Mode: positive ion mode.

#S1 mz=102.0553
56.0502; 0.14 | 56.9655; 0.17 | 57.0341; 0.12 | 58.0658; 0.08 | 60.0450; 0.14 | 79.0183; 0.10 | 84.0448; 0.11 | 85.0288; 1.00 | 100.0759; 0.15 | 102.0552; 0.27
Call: Ion C4H8NO2+, likely [M+H]+ of C4H7NO2; structure open. Observed at 2.7 min.
Fragment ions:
  56.0502: C3H6N+ (loss of CH2O2)
  57.0341: C3H5O+ (loss of CH3NO)
  58.0658: C3H8N+ (loss of CO2)
  60.0450: C2H6NO+ (loss of C2H2O)
  84.0448: C4H6NO+ (loss of H2O)
  85.0288: C4H5O2+ (loss of NH3)
  102.0552: C4H8NO2+ precursor

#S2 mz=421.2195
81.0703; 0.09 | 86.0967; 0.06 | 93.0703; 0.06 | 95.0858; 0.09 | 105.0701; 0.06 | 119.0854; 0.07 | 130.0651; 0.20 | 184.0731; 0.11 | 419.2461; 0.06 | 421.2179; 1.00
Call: Fragments with one fitting formula: 130.0651 C9H8N+, 119.0854 C9H11+, 105.0701 C8H9+, 95.0858 C7H11+, 93.0703 C7H9+, 86.0967 C5H12N+, 81.0703 C6H9+. Often a marker: 130.0651 (indole methylene); isomers are possible. No formula scored well. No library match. Observed at 2.7 min.

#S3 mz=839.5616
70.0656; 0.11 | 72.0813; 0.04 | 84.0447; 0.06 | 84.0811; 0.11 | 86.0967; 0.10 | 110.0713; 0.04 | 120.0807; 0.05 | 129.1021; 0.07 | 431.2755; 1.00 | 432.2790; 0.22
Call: Fragments with one fitting formula: 86.0967 C5H12N+, 84.0811 C5H10N+, 84.0447 C4H6NO+, 70.0656 C4H8N+. No formula scored well. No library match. Observed at 2.7 min.

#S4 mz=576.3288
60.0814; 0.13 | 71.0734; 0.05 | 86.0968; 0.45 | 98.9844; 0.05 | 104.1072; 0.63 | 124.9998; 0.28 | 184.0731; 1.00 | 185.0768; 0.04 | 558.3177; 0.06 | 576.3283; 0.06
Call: Ion C28H51NO9P+, likely [M+H]+ of C28H50NO9P; structure open. Likely class: Glycerophospholipids. Observed at 2.6 min.
Fragment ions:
  60.0814: C3H10N+
  86.0968: C5H12N+
  98.9844: H4O4P+
  104.1072: C5H14NO+
  124.9998: C2H6O4P+
  184.0731: C5H15NO4P+
  558.3177: C28H49NO8P+ (loss of H2O)
  576.3283: C28H51NO9P+ precursor

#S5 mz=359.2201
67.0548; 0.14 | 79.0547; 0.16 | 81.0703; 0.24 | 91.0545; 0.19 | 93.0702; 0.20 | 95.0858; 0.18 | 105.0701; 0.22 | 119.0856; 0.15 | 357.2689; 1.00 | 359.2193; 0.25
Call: Best ion formula, uncertain: C22H31O4+. Observed at 2.7 min.
Fragment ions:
  67.0548: C5H7+
  79.0547: C6H7+
  81.0703: C6H9+
  91.0545: C7H7+
  93.0702: C7H9+
  95.0858: C7H11+
  105.0701: C8H9+
  119.0856: C9H11+
  359.2193: C22H31O4+ precursor

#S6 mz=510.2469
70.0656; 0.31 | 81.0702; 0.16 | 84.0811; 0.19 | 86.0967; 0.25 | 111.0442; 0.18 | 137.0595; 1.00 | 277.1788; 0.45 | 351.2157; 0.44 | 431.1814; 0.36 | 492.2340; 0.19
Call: Best ion formula, uncertain: C21H40N3O9S+. This ion alone may not settle the call. Observed at 2.5 min.
Fragment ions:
  70.0656: C4H8N+
  81.0702: C6H9+
  84.0811: C5H10N+
  86.0967: C5H12N+
  111.0442: C6H7O2+
  137.0595: C8H9O2+
  277.1788: C15H23N3O2+•

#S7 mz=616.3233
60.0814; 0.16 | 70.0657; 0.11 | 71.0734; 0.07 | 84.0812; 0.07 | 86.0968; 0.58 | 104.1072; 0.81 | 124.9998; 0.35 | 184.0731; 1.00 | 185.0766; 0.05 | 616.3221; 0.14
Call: A weak lead: LPC 22:6;O3, C30H50NO10P, [M+H]+. Observed at 2.7 min.
Fragment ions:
  60.0814: C3H10N+
  70.0657: C4H8N+
  84.0812: C5H10N+
  86.0968: C5H12N+
  104.1072: C5H14NO+
  124.9998: C2H6O4P+
  184.0731: C5H15NO4P+
  616.3221: C30H51NO10P+ precursor

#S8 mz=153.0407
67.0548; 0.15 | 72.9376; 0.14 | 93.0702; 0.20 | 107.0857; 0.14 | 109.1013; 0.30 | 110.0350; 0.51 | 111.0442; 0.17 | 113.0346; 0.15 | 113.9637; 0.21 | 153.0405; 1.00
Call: Best ion formula, uncertain: C5H5N4O2+. Observed at 2.6 min.

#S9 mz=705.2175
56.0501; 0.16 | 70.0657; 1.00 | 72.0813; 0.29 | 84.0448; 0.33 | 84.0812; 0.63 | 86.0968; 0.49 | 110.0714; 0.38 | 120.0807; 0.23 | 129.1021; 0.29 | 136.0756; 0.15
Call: Fragments with one fitting formula: 120.0807 C8H10N+, 110.0714 C5H8N3+, 86.0968 C5H12N+, 84.0812 C5H10N+, 84.0448 C4H6NO+, 72.0813 C4H10N+, 70.0657 C4H8N+, 56.0501 C3H6N+. Often a marker: 120.0807 (phenylalanine immonium), 110.0714 (histidine immonium), 86.0968 (leucine or isoleucine immonium); isomers are possible. No formula scored well. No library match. Observed at 2.5 min.

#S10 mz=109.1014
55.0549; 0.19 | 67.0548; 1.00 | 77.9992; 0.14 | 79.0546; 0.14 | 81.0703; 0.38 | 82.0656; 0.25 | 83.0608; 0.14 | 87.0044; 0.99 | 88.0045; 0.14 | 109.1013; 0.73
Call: Best ion formula, uncertain: C8H13+. A better scan would help confirm this. Observed at 2.6 min.

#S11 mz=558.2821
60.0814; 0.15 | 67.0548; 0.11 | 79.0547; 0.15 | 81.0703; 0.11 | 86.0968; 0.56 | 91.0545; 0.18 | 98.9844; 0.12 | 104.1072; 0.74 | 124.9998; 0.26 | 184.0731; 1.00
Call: Formula candidates: C27H45NO9P+, score 0.63. Top candidate: [M+H]+ of C27H44NO9P. Under C27H45NO9P+: fragment formulas: 184.0731 C5H15NO4P+, 124.9998 C2H6O4P+, 104.1072 C5H14NO+, 98.9844 H4O4P+, 91.0545 C7H7+, 86.0968 C5H12N+, 81.0703 C6H9+, 79.0547 C6H7+, 67.0548 C5H7+, 60.0814 C3H10N+. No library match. Observed at 2.6 min.

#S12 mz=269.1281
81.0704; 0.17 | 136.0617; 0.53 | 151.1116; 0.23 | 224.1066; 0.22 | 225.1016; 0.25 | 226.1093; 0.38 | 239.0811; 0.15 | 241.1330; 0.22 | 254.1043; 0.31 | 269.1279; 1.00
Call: Best ion formula, uncertain: C16H17N2O2+. This spectrum alone may not be enough to confirm it. Observed at 2.7 min.
Fragment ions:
  81.0704: C6H9+ (loss of C10H8N2O2)
  224.1066: C15H14NO+ (loss of CH3NO)
  225.1016: C14H13N2O+ (loss of C2H4O)
  226.1093: C14H14N2O+•
  239.0811: C14H11N2O2+ (loss of C2H6)
  241.1330: C15H17N2O+ (loss of CO)
  254.1043: C15H14N2O2+•
  269.1279: C16H17N2O2+ precursor

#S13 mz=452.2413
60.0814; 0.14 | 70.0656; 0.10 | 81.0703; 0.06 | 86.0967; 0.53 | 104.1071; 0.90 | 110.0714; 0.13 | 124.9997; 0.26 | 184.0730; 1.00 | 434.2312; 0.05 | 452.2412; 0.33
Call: Ion C20H39NO8P+, likely [M+H]+ of C20H38NO8P; structure open. Likely class: Glycerophospholipids. Observed at 2.5 min.
Fragment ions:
  60.0814: C3H10N+
  70.0656: C4H8N+
  81.0703: C6H9+
  86.0967: C5H12N+
  104.1071: C5H14NO+
  124.9997: C2H6O4P+
  184.0730: C5H15NO4P+
  434.2312: C20H37NO7P+ (loss of H2O)
  452.2412: C20H39NO8P+ precursor

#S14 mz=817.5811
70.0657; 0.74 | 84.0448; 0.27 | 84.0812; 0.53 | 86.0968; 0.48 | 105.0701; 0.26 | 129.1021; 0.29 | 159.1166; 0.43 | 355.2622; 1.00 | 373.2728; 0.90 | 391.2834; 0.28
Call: Fragments with one fitting formula: 159.1166 C12H15+, 105.0701 C8H9+, 86.0968 C5H12N+, 84.0812 C5H10N+, 84.0448 C4H6NO+, 70.0657 C4H8N+. Often a marker: 84.0812 (lysine or pipecolate immonium), 84.0448 (glutamate or glutamine fragment), 70.0657 (proline immonium); isomers are possible. No formula scored well. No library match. Observed at 2.6 min.

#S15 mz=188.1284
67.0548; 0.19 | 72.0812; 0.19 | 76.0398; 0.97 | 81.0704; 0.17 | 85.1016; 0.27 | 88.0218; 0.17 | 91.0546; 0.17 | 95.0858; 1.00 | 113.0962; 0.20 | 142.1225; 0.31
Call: Ion C9H18NO3+, likely [M+H]+ of C9H17NO3; structure open. Observed at 2.5 min.
Fragment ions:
  67.0548: C5H7+ (loss of C4H11NO3)
  72.0812: C4H10N+ (loss of C5H8O3)
  76.0398: C2H6NO2+ (loss of C7H12O)
  81.0704: C6H9+ (loss of C3H9NO3)
  85.1016: C6H13+ (loss of C3H5NO3)
  91.0546: C7H7+ (loss of C2H11NO3)
  95.0858: C7H11+ (loss of C2H7NO3)
  113.0962: C7H13O+ (loss of C2H5NO2)
  142.1225: C8H16NO+ (loss of CH2O2)

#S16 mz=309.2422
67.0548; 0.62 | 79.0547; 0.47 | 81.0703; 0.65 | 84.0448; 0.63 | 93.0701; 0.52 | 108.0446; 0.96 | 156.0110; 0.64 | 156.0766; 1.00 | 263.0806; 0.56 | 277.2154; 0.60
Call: Fragments with one fitting formula: 108.0446 C6H6NO+, 93.0701 C7H9+, 84.0448 C4H6NO+, 81.0703 C6H9+, 79.0547 C6H7+, 67.0548 C5H7+. Often a marker: 84.0448 (glutamate or glutamine fragment); isomers are possible. No formula scored well. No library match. Observed at 2.5 min.

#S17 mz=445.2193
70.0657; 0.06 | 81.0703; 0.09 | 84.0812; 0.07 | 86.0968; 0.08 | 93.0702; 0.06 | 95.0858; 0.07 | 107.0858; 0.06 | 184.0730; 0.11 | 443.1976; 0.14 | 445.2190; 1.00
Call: Fragments with one fitting formula: 107.0858 C8H11+, 95.0858 C7H11+, 93.0702 C7H9+, 86.0968 C5H12N+, 84.0812 C5H10N+, 81.0703 C6H9+, 70.0657 C4H8N+. Often a marker: 84.0812 (lysine or pipecolate immonium), 70.0657 (proline immonium); isomers are possible. No formula scored well. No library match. Observed at 2.7 min.

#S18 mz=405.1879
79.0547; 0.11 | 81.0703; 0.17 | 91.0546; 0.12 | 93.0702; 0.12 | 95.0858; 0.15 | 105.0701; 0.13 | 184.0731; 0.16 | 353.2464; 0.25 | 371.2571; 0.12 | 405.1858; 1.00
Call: Fragments with one fitting formula: 105.0701 C8H9+, 95.0858 C7H11+, 93.0702 C7H9+, 91.0546 C7H7+, 81.0703 C6H9+, 79.0547 C6H7+. Often a marker: 91.0546 (benzyl or tropylium); isomers are possible. No formula scored well. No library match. Observed at 2.7 min.

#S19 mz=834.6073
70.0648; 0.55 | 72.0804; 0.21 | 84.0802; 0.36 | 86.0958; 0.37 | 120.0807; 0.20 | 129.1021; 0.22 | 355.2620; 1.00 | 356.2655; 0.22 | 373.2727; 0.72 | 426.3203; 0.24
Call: Tentatively cholic acid, CC(CCC(=O)O)C1CCC2C3C(O)CC4CC(O)CCC4(C)C3CC(O)C12C (C24H40O5, [2M+NH4]+). Likely class: Steroids and steroid derivatives. This ion alone may not settle the call. Observed at 2.7 min.
Fragment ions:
  70.0648: C4H8N+
  72.0804: C4H10N+
  84.0802: C5H10N+
  86.0958: C5H12N+
  120.0807: C8H10N+
  355.2620: C24H35O2+
  373.2727: C24H37O3+
  426.3203: C24H44NO5+

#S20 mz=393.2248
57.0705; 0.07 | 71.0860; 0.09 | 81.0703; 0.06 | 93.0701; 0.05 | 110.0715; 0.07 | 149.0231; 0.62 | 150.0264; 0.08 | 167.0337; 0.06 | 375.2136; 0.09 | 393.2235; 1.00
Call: Best ion formula, uncertain: C20H34NaO6+. Observed at 2.5 min.
Fragment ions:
  57.0705: C4H9+
  71.0860: C5H11+
  81.0703: C6H9+
  93.0701: C7H9+
  149.0231: C8H5O3+
  167.0337: C8H7O4+
  375.2136: C20H32NaO5+ (loss of H2O)
  393.2235: C20H34NaO6+ precursor

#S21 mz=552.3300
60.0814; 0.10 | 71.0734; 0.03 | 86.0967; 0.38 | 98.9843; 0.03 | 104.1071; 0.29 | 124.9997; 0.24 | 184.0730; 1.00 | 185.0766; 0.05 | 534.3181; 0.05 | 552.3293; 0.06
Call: A weak lead: LPC 18:2;O2, C26H50NO9P, [M+H]+. Observed at 2.6 min.
Fragment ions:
  60.0814: C3H10N+
  86.0967: C5H12N+
  104.1071: C5H14NO+
  124.9997: C2H6O4P+
  184.0730: C5H15NO4P+
  534.3181: C26H49NO8P+ (loss of H2O)
  552.3293: C26H51NO9P+ precursor

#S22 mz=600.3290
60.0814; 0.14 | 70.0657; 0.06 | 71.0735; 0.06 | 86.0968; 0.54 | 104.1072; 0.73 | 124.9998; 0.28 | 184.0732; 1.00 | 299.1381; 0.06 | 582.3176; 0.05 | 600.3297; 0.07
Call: Ion C30H51NO9P+, likely [M+H]+ of C30H50NO9P; structure open. Likely class: Glycerophospholipids. Observed at 2.7 min.
Fragment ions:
  60.0814: C3H10N+
  70.0657: C4H8N+
  86.0968: C5H12N+
  104.1072: C5H14NO+
  124.9998: C2H6O4P+
  184.0732: C5H15NO4P+
  582.3176: C30H49NO8P+ (loss of H2O)
  600.3297: C30H51NO9P+ precursor

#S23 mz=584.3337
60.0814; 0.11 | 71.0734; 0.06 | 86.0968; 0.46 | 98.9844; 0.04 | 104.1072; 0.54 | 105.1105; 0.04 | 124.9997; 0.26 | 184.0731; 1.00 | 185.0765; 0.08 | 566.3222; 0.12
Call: A weak lead: LPC 22:6;O, C30H50NO8P, [M+H]+. Observed at 2.7 min.
Fragment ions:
  60.0814: C3H10N+
  86.0968: C5H12N+
  104.1072: C5H14NO+
  124.9997: C2H6O4P+
  184.0731: C5H15NO4P+
  566.3222: C30H49NO7P+ (loss of H2O)

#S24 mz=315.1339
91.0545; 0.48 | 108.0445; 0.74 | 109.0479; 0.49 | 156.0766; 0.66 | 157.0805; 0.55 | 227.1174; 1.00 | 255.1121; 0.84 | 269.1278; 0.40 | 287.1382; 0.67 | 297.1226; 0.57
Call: Best ion formula, uncertain: C17H19N2O4+. Observed at 2.5 min.
Fragment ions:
  91.0545: C7H7+
  108.0445: C6H6NO+
  227.1174: C14H15N2O+ (loss of C3H4O3)
  255.1121: C15H15N2O2+ (loss of C2H4O2)
  269.1278: C16H17N2O2+ (loss of CH2O2)
  287.1382: C16H19N2O3+ (loss of CO)
  297.1226: C17H17N2O3+ (loss of H2O)

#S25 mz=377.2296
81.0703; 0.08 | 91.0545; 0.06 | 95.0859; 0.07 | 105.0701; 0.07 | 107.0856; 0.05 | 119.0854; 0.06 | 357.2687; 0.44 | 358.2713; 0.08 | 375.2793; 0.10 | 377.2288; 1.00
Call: Ion C20H34NaO5+, likely [M+Na]+ of C20H34O5; structure open. Observed at 2.7 min.
Fragment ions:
  81.0703: C6H9+
  91.0545: C7H7+
  95.0859: C7H11+
  105.0701: C8H9+
  107.0856: C8H11+
  119.0854: C9H11+
  377.2288: C20H34NaO5+ precursor

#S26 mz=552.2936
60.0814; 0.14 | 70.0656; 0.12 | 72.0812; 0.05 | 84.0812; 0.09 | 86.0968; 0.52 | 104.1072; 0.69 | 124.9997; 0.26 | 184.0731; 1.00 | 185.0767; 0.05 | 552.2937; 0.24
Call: Fragments with one fitting formula: 104.1072 C5H14NO+, 86.0968 C5H12N+, 84.0812 C5H10N+, 72.0812 C4H10N+, 70.0656 C4H8N+, 60.0814 C3H10N+. Often a marker: 104.1072 (choline); isomers are possible. No formula scored well. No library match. Observed at 2.5 min.

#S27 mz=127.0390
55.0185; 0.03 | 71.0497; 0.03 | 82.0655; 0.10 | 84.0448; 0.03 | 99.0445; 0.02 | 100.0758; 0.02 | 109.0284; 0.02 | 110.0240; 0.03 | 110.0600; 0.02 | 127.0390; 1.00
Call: Best ion formula, uncertain: C6H7O3+. Observed at 2.7 min.

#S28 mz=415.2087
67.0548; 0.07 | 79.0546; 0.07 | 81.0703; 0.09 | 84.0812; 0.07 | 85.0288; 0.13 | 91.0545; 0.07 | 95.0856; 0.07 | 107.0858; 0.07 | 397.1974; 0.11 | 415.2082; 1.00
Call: Fragments with one fitting formula: 107.0858 C8H11+, 95.0856 C7H11+, 91.0545 C7H7+, 85.0288 C4H5O2+, 84.0812 C5H10N+, 81.0703 C6H9+, 79.0546 C6H7+, 67.0548 C5H7+. Often a marker: 91.0545 (benzyl or tropylium), 84.0812 (lysine or pipecolate immonium); isomers are possible. No formula scored well. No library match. Observed at 2.6 min.

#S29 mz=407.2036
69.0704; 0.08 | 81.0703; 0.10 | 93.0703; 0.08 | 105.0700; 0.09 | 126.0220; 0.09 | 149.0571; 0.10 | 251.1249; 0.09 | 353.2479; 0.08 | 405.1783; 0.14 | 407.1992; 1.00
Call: Fragments with one fitting formula: 105.0700 C8H9+, 93.0703 C7H9+, 81.0703 C6H9+, 69.0704 C5H9+. No formula scored well. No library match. Observed at 2.6 min.

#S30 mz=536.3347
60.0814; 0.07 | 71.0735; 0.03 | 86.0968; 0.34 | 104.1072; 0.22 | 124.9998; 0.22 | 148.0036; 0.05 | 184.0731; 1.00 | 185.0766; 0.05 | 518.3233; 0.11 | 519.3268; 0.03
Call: Ion C26H51NO8P+, likely [M+H]+ of C26H50NO8P; structure open. Likely class: Glycerophospholipids. Observed at 2.7 min.
Fragment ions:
  60.0814: C3H10N+
  86.0968: C5H12N+
  104.1072: C5H14NO+
  124.9998: C2H6O4P+
  184.0731: C5H15NO4P+
  518.3233: C26H49NO7P+ (loss of H2O)

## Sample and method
Species: Mus musculus
Acquired on: Q Exactive Plus
Study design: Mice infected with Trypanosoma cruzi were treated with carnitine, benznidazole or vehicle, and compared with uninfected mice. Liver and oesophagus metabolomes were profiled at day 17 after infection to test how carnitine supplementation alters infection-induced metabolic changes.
Treatment: infected, carnitine
Material: liver
Time: 17 days after infection
Method: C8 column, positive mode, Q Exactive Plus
Strain: C3H/HeJ
Health: acute Chagas disease
Project: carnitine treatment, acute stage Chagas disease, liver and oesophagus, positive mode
